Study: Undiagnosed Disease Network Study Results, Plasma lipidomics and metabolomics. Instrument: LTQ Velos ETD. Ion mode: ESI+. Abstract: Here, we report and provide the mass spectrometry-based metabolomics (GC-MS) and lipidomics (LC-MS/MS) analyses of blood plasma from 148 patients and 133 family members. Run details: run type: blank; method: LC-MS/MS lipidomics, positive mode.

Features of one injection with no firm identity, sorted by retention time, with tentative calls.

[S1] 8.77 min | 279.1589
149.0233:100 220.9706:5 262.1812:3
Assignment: Ion C16H23O4+, likely [M+H]+ of C16H22O4; structure open. Class: Benzene and substituted derivatives.
Chance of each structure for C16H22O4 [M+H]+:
- Dibutyl phthalate, CCCCOC(=O)c1ccccc1C(=O)OCCCC 30%
- Diisobutyl phthalate, CC(C)COC(=O)c1ccccc1C(=O)OCC(C)C 11%
- MEHP, CCCCC(CC)COC(=O)c1ccccc1C(=O)O 7%
- Octyl hydrogen phthalate, CCCCCCCCOC(=O)c1ccccc1C(=O)O 5%
- not listed 47%
Peak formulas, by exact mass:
- 149.0233: C8H5O3+

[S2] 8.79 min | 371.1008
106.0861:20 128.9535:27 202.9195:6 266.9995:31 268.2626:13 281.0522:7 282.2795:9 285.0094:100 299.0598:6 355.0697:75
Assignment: Likely siloxane background ion.

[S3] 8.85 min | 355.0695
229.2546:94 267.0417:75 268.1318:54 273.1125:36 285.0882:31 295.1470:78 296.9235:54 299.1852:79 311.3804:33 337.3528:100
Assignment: Likely siloxane background ion. This scan alone may not settle the call.

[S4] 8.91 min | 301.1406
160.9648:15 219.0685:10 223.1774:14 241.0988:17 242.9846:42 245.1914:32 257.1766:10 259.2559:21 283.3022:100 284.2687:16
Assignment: Ion formula probably C16H22NaO4+. This scan alone may not settle the call. Much of the strong signal is not assigned to this ion.

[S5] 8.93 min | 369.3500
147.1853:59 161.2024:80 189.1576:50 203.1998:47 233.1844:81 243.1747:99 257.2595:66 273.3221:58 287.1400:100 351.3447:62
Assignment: Composition C27H45+; not identified further. This scan alone may not settle the call. Much of the strong signal is not assigned to this ion.

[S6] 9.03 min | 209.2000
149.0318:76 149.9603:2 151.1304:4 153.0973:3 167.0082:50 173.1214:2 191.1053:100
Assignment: Ion formula probably C13H25N2+. This scan alone may not settle the call. Much of the strong signal is not assigned to this ion.

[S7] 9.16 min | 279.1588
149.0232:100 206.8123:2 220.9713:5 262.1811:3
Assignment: Ion C16H23O4+, likely [M+H]+ of C16H22O4; structure open. Class: Benzene and substituted derivatives. This scan alone may not settle the call.
Chance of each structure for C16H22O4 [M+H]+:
- Diisobutyl phthalate, CC(C)COC(=O)c1ccccc1C(=O)OCC(C)C 24%
- Dibutyl phthalate, CCCCOC(=O)c1ccccc1C(=O)OCCCC 6%
- Octyl hydrogen phthalate, CCCCCCCCOC(=O)c1ccccc1C(=O)O 5%
- not listed 65%
Peak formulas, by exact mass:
- 149.0232: C8H5O3+

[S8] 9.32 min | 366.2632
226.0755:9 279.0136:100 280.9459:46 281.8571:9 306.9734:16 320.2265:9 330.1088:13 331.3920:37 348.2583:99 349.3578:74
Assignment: Ion formula probably C21H36NO4+. Much of the strong signal is not assigned to this ion.

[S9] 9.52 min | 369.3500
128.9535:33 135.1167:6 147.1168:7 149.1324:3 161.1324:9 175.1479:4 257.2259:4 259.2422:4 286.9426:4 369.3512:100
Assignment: Tentatively Cholesterol, CC(C)CCCC(C)C1CCC2C3CC=C4CC(O)CCC4(C)C3CCC12C (C27H46O, [M+H-H2O]+). Class: Steroids and steroid derivatives.
Chance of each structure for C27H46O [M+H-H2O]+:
- Cholesterol, CC(C)CCCC(C)C1CCC2C3CC=C4CC(O)CCC4(C)C3CCC12C 58%
- not listed 42%
Peak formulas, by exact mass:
- 369.3512: C27H45+ precursor
- 259.2422: C19H31+
- 257.2259: C19H29+
- 175.1479: C13H19+
- 161.1324: C12H17+
- 149.1324: C11H17+
- 147.1168: C11H15+
- 135.1167: C10H15+

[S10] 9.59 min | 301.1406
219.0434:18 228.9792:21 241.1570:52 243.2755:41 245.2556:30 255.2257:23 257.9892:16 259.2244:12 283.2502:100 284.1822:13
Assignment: Ion formula probably C16H22NaO4+. This scan alone may not settle the call. Much of the strong signal is not assigned to this ion.

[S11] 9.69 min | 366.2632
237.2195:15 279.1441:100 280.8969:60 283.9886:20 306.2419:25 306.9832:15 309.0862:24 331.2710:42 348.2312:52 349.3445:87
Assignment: Ion formula probably C21H36NO4+. Much of the strong signal is not assigned to this ion.

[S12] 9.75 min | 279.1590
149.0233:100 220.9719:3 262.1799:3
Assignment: Ion C16H23O4+, likely [M+H]+ of C16H22O4; structure open. Class: Benzene and substituted derivatives.
Chance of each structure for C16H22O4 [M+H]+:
- Dibutyl phthalate, CCCCOC(=O)c1ccccc1C(=O)OCCCC 30%
- Diisobutyl phthalate, CC(C)COC(=O)c1ccccc1C(=O)OCC(C)C 11%
- MEHP, CCCCC(CC)COC(=O)c1ccccc1C(=O)O 7%
- Octyl hydrogen phthalate, CCCCCCCCOC(=O)c1ccccc1C(=O)O 5%
- not listed 47%
Peak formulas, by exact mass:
- 149.0233: C8H5O3+

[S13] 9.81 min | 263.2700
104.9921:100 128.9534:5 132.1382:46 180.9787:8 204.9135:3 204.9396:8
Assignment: Ion formula probably C14H35N2O2+. This scan alone may not settle the call. Much of the strong signal is not assigned to this ion.

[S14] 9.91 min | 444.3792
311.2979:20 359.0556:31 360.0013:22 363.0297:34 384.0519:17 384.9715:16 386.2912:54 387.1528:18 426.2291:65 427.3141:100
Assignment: Likely siloxane background ion. This scan alone may not settle the call.

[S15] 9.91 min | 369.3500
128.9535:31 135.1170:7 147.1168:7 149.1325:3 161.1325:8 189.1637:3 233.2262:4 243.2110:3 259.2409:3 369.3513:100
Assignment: Tentatively Cholesterol, CC(C)CCCC(C)C1CCC2C3CC=C4CC(O)CCC4(C)C3CCC12C (C27H46O, [M+H-H2O]+). Class: Steroids and steroid derivatives.
Chance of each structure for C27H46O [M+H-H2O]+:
- Cholesterol, CC(C)CCCC(C)C1CCC2C3CC=C4CC(O)CCC4(C)C3CCC12C 58%
- not listed 42%
Peak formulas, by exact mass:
- 369.3513: C27H45+ precursor
- 259.2409: C19H31+
- 243.2110: C18H27+
- 233.2262: C17H29+
- 189.1637: C14H21+
- 161.1325: C12H17+
- 149.1325: C11H17+
- 147.1168: C11H15+
- 135.1170: C10H15+

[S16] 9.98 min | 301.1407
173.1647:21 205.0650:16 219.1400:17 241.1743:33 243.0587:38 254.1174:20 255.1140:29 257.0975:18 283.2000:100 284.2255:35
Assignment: Composition C16H22NaO4+; not identified further. This ion alone may not settle the call. Much of the strong signal is not assigned to this ion.

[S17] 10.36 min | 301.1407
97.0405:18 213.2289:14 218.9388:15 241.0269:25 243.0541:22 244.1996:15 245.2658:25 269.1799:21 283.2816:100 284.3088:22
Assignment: Composition C16H22NaO4+; not identified further. This ion alone may not settle the call. Much of the strong signal is not assigned to this ion.

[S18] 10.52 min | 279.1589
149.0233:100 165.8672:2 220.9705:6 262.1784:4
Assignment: Ion C16H23O4+, likely [M+H]+ of C16H22O4; structure open. Class: Benzene and substituted derivatives. This scan alone may not settle the call.
Chance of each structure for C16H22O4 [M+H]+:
- Dibutyl phthalate, CCCCOC(=O)c1ccccc1C(=O)OCCCC 29%
- Diisobutyl phthalate, CC(C)COC(=O)c1ccccc1C(=O)OCC(C)C 6%
- Octyl hydrogen phthalate, CCCCCCCCOC(=O)c1ccccc1C(=O)O 5%
- not listed 60%
Peak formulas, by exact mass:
- 149.0233: C8H5O3+

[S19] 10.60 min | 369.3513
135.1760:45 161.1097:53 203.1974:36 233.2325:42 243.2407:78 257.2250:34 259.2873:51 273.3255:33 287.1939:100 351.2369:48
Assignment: Composition C27H45+; not identified further. This scan alone may not settle the call. Much of the strong signal is not assigned to this ion.

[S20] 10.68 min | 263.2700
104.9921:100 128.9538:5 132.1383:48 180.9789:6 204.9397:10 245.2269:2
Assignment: Ion formula probably C14H35N2O2+. This scan alone may not settle the call. Much of the strong signal is not assigned to this ion.

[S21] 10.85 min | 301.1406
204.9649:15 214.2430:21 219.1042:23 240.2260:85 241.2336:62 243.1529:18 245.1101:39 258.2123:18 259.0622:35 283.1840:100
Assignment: Ion formula probably C16H22NaO4+. This scan alone may not settle the call. Much of the strong signal is not assigned to this ion.

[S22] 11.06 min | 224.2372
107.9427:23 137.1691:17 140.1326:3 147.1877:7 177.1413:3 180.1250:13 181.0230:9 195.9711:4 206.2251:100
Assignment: Ion formula probably C15H30N+.

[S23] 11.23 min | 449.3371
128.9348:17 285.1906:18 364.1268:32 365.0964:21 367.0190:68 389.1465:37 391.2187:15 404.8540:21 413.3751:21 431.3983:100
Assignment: Ion formula probably C26H45N2O4+. This scan alone may not settle the call. Much of the strong signal is not assigned to this ion.

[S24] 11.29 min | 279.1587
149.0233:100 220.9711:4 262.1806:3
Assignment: Ion C16H23O4+, likely [M+H]+ of C16H22O4; structure open. Class: Benzene and substituted derivatives.
Chance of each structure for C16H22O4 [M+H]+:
- Dibutyl phthalate, CCCCOC(=O)c1ccccc1C(=O)OCCCC 30%
- Diisobutyl phthalate, CC(C)COC(=O)c1ccccc1C(=O)OCC(C)C 11%
- MEHP, CCCCC(CC)COC(=O)c1ccccc1C(=O)O 7%
- Octyl hydrogen phthalate, CCCCCCCCOC(=O)c1ccccc1C(=O)O 5%
- not listed 47%
Peak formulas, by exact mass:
- 149.0233: C8H5O3+

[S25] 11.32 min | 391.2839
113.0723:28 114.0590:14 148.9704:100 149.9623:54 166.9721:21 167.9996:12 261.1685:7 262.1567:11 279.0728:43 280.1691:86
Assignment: Ion formula probably C24H39O4+. This scan alone may not settle the call. Much of the strong signal is not assigned to this ion.

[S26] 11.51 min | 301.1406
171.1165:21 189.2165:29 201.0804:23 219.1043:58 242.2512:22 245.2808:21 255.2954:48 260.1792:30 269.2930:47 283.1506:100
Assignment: Composition C16H22NaO4+; not identified further. This ion alone may not settle the call. Much of the strong signal is not assigned to this ion.

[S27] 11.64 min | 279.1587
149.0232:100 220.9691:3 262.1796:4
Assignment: Ion C16H23O4+, likely [M+H]+ of C16H22O4; structure open. Class: Benzene and substituted derivatives.
Chance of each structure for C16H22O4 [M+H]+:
- Dibutyl phthalate, CCCCOC(=O)c1ccccc1C(=O)OCCCC 30%
- Diisobutyl phthalate, CC(C)COC(=O)c1ccccc1C(=O)OCC(C)C 11%
- MEHP, CCCCC(CC)COC(=O)c1ccccc1C(=O)O 7%
- Octyl hydrogen phthalate, CCCCCCCCOC(=O)c1ccccc1C(=O)O 5%
- not listed 47%
Peak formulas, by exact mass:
- 149.0232: C8H5O3+

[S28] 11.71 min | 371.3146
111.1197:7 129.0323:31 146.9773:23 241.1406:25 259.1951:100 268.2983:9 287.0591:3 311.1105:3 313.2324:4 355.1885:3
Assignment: Composition C22H43O4+; not identified further. This scan alone may not settle the call. Much of the strong signal is not assigned to this ion.

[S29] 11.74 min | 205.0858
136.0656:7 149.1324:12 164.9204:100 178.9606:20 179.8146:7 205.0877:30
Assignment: Ion formula probably C12H13O3+.

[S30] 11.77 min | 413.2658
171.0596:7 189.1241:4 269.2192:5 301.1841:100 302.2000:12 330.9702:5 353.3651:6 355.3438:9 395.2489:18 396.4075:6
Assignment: Ion formula probably C24H38NaO4+. This scan alone may not settle the call. Much of the strong signal is not assigned to this ion.

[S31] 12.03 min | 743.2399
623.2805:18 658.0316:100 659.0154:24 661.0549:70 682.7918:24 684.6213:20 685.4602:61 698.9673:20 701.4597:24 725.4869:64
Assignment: Ion formula probably C33H43O19+. This scan alone may not settle the call. Much of the strong signal is not assigned to this ion.

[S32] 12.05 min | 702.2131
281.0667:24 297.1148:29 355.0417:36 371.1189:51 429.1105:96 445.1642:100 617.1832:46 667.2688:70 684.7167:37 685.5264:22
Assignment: Likely siloxane background ion. This scan alone may not settle the call.

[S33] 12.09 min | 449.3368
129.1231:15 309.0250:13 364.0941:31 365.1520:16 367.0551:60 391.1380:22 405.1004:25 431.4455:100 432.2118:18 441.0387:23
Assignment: Ion formula probably C26H45N2O4+. This scan alone may not settle the call. Much of the strong signal is not assigned to this ion.

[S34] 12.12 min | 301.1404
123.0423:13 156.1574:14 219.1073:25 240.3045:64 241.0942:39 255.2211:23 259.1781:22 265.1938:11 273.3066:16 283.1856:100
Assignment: Ion formula probably C16H22NaO4+. This scan alone may not settle the call. Much of the strong signal is not assigned to this ion.
